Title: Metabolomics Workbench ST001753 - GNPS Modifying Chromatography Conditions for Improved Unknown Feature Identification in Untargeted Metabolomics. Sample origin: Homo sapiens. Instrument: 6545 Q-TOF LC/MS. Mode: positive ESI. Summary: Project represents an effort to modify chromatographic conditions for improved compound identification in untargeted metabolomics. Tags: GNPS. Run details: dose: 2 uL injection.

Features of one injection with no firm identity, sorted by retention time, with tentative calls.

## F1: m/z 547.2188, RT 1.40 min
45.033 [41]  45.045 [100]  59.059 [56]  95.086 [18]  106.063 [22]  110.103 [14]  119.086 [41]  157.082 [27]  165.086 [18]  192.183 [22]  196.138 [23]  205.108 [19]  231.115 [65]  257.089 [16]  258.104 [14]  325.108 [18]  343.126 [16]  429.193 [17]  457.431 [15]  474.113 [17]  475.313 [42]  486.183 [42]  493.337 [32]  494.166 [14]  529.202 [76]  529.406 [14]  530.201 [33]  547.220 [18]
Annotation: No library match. No formula scored well. Small ions: 119.086 C9H11+, 95.086 C7H11+, 45.033 C2H5O+.

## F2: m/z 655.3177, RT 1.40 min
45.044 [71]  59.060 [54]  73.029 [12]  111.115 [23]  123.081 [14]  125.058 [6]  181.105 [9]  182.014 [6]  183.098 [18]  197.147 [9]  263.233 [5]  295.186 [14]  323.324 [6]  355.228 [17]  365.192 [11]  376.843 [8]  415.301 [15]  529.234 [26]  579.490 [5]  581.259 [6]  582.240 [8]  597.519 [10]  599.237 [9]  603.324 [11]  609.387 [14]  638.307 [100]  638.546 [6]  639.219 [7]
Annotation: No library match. No formula scored well. Small ions: 123.081 C8H11O+, 73.029 C3H5O2+, 59.060 C2H7N2+.

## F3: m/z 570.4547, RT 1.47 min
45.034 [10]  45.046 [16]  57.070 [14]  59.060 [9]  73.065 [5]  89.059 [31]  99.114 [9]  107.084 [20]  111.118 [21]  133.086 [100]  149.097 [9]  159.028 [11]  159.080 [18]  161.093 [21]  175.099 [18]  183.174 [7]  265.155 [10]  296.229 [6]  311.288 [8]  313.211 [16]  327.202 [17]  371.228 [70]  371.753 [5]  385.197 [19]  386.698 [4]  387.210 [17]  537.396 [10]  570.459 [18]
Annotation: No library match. No formula scored well. Small ions: 149.097 C10H13O+, 133.086 C6H13O3+, 111.118 C8H15+, 89.059 C4H9O2+, 59.060 C2H7N2+, 57.070 C4H9+, 45.034 C2H5O+.

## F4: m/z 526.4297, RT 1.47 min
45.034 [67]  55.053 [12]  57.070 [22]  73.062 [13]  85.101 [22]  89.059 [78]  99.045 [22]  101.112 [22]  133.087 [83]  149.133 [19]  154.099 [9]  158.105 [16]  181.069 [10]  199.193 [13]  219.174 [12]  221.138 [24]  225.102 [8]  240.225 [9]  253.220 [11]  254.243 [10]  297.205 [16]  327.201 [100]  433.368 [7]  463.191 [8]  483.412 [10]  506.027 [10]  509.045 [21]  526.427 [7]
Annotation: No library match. No formula scored well. Small ions: 149.133 C11H17+, 89.059 C4H9O2+, 85.101 C6H13+, 57.070 C4H9+, 55.053 C4H7+, 45.034 C2H5O+.

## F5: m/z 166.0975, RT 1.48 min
42.033 [8][C2H4N+]  82.065 [5][C5H8N+ loss of C3H4N2O]  83.060 [5][C4H7N2+ loss of C4H5NO]  92.052 [9]  93.070 [12][C7H9+ loss of CH3N3O]  106.066 [6]  118.061 [8]  120.079 [7]  121.076 [13][C7H9N2+ loss of CH3NO]  123.080 [16]  124.087 [100][C6H10N3+ loss of C2H2O]  125.069 [11]  126.055 [10]  126.930 [4]  137.081 [6]
Annotation: C8H12N3O+; most likely C8H11N3O as [M+H]+. No structure assigned.
Ranked candidates for C8H11N3O [M+H]+: CC(=O)Nc1cc(C)cc(N)n1 (in silico), p=0.04; CC(=O)Nc1ccc(C)c(N)n1 (in silico), p=0.03; CC(=O)Nc1nc(N)ccc1C (in silico), p=0.03; none of these, p=0.90

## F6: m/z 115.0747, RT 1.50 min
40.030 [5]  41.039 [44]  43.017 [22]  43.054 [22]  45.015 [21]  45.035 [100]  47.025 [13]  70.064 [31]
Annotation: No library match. No formula scored well. Small ions: 70.064 C4H8N+, 43.054 C3H7+, 43.017 C2H3O+, 41.039 C3H5+.

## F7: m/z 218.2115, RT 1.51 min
43.054 [49][C3H7+]  45.034 [27][C2H5O+]  57.070 [75][C4H9+]  69.071 [36][C5H9+]  70.064 [23][C4H8N+]  71.084 [21]  87.041 [9]  88.019 [7]  88.075 [45][C4H10NO+]  102.091 [27][C5H12NO+]  144.081 [32]  172.110 [5]  175.134 [20]  176.082 [13]  177.126 [8]  186.078 [31]  200.199 [5]  218.211 [100][C12H28NO2+ (precursor)]
Annotation: Ion formula C12H28NO2+; adduct and structure open.
Ranked candidates: Dodecanoic acid, CCCCCCCCCCCC(=O)O as [M+NH4]+, p=0.30; 2-[2-hydroxyethyl(octyl)amino]ethanol, CCCCCCCCN(CCO)CCO as [M+H]+, p=0.05; none of these, p=0.65

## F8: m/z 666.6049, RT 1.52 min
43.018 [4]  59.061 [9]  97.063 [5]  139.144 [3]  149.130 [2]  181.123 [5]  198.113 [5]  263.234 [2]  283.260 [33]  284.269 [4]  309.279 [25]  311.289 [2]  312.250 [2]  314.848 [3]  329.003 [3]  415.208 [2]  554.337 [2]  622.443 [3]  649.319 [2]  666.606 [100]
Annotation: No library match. No formula scored well. Small ions: 59.061 C2H7N2+, 43.018 C2H3O+.

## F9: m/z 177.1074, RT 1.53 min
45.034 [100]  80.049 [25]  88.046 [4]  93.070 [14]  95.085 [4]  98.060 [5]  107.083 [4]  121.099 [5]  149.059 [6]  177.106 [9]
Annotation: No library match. No formula scored well. Small ions: 45.034 C2H5O+.

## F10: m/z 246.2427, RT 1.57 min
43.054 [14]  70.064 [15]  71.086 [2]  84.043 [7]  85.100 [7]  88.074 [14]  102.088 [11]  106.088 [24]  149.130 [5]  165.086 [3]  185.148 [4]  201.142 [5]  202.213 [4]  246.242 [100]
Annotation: Ion formula C14H32NO2+; adduct and structure open.

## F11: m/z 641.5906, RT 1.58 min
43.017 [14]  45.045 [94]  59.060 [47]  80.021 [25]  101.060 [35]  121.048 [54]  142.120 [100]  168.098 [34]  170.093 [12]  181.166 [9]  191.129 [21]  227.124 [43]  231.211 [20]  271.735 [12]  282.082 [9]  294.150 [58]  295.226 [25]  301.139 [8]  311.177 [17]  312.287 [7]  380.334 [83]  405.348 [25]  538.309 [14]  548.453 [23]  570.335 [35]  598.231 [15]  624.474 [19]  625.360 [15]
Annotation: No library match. No formula scored well. Small ions: 101.060 C5H9O2+, 59.060 C2H7N2+, 43.017 C2H3O+.

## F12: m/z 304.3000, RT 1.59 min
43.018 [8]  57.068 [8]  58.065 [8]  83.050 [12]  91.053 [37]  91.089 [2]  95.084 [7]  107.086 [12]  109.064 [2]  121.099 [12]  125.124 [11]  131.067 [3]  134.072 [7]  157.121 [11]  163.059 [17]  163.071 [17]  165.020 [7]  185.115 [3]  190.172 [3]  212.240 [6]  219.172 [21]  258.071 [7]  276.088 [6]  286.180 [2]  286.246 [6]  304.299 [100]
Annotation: Tentative composition C21H38N+. Some main peaks are unassigned, so the spectrum may be mixed.

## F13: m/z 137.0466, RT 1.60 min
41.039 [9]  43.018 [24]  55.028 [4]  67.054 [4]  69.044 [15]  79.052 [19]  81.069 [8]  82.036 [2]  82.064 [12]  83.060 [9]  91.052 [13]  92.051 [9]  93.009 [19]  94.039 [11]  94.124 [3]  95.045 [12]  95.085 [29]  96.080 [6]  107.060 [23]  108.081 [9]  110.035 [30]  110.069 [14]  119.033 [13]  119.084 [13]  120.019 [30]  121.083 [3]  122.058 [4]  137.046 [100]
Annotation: C5H5N4O+; most likely C5H4N4O as [M+H]+. No structure assigned.

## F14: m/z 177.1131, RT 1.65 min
42.035 [4]  44.050 [7]  45.034 [100][C2H5O+]  57.045 [8]  70.038 [14]  80.051 [14]  89.060 [7][C4H9O2+ loss of C4H8O2]  91.053 [17][C7H7+ loss of CH10O4]  98.059 [12]  111.041 [4]  131.084 [13]  149.097 [7]
Annotation: Tentative composition C8H17O4+. The call may need more than this one scan.
Ranked candidates for C8H16O4 [M+H]+: 12-Crown-4, C1COCCOCCOCCO1, p=0.31; Metaldehyde, CC1OC(C)OC(C)OC(C)O1, p=0.21; 2,7-dimethyl-1,3,6,8-tetraoxecane, CC1OCCOC(C)OCCO1, p=0.04; 2-methyl-1,3,6,9-tetraoxacycloundecane, CC1OCCOCCOCCO1, p=0.03; none of these, p=0.41

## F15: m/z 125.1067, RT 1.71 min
41.039 [25][C3H5+ loss of C4H8N2]  42.034 [100][C2H4N+ loss of C5H9N]  43.018 [15]  44.013 [15]  58.066 [10][C3H8N+ loss of C4H5N]  67.029 [11][C3H3N2+ loss of C4H10]  69.035 [6]  70.065 [4][C4H8N+ loss of C3H5N]  77.038 [14]  80.050 [12][C5H6N+ loss of C2H7N]  81.069 [6][C6H9+ loss of CH4N2]  83.047 [5]  83.061 [17][C4H7N2+ loss of C3H6]  84.043 [52]  84.059 [24]  98.060 [12]  98.986 [6]  107.063 [35]  110.036 [4]  110.084 [14]  125.106 [48][C7H13N2+ (precursor)]
Annotation: Tentative composition C7H13N2+.

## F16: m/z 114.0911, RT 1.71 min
42.033 [27][C2H4N+ loss of C4H8O]  43.054 [32][C3H7+ loss of C3H5NO]  44.014 [48][CH2NO+ loss of C5H10]  57.033 [82][C3H5O+ loss of C3H7N]  69.057 [18]  69.069 [100][C5H9+ loss of CH3NO]  71.084 [49]  72.046 [84]  79.055 [62][C6H7+ loss of H2O + NH3]  96.084 [24]  114.091 [86][C6H12NO+ (precursor)]
Annotation: [M+H]+ of C6H11NO, probably Caprolactam, OC1=NCCCCC1.
Ranked candidates for C6H11NO [M+H]+: Caprolactam, OC1=NCCCCC1, p=0.78; 4-ethyl-3-methylazetidin-2-one, CCC1NC(=O)C1C, p=0.03; none of these, p=0.19

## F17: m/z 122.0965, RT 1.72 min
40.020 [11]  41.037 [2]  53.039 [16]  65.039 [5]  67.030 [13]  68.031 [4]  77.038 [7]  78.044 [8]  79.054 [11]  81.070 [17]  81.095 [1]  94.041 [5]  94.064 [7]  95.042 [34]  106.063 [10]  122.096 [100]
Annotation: Ion formula C8H12N+; adduct and structure open.

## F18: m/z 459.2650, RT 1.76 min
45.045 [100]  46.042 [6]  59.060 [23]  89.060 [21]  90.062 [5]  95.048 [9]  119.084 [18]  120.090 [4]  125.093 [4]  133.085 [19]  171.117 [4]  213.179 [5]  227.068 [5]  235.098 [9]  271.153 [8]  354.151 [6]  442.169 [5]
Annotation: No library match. No formula scored well. Small ions: 89.060 C4H9O2+, 59.060 C2H7N2+.

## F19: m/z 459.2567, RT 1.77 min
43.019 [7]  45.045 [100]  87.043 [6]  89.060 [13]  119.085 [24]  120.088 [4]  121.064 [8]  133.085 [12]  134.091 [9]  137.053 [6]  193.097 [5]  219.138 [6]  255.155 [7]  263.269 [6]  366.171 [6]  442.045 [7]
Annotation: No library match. No formula scored well. Small ions: 119.085 C9H11+, 89.060 C4H9O2+, 87.043 C4H7O2+, 43.019 C2H3O+.
